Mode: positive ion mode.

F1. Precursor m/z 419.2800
strong (>30%): 419.282 [C25H39O5+ precursor]
medium (5-30%): 57.070 [C4H9+] 71.086 [C5H11+] 81.070 [C6H9+] 89.060 93.070 [C7H9+] 95.086 [C7H11+] 99.081 [C6H11O+] 107.086 [C8H11+] 109.101 [C8H13+] 121.101 [C9H13+] 125.096 [C8H13O+] 133.086 149.060 [C9H9O2+]
Result: Best ion formula, uncertain: C25H39O5+. tR 231 s.

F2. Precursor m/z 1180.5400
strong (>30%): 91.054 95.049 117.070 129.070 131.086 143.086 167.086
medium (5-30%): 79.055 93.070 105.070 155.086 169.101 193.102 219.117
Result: Fragments with one fitting formula: 169.101 C13H13+, 155.086 C12H11+, 143.086 C11H11+, 131.086 C10H11+, 129.070 C10H9+, 117.070 C9H9+, 105.070 C8H9+, 93.070 C7H9+, 91.054 C7H7+, 79.055 C6H7+. tR 232 s.

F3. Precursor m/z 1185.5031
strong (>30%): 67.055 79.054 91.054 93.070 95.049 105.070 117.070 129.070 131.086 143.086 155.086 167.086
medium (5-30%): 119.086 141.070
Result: Fragments with one fitting formula: 155.086 C12H11+, 143.086 C11H11+, 141.070 C11H9+, 131.086 C10H11+, 129.070 C10H9+, 119.086 C9H11+, 117.070 C9H9+, 105.070 C8H9+, 93.070 C7H9+, 91.054 C7H7+, 79.054 C6H7+, 67.055 C5H7+. tR 232 s.

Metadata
Organism or sample type: Homo sapiens
Mass spectrometer: Q Exactive
This injection: material: arm skin swab; method: C18 reverse phase, positive ESI, Q Exactive; time: day 6; extract: ethanol-water (9:1)
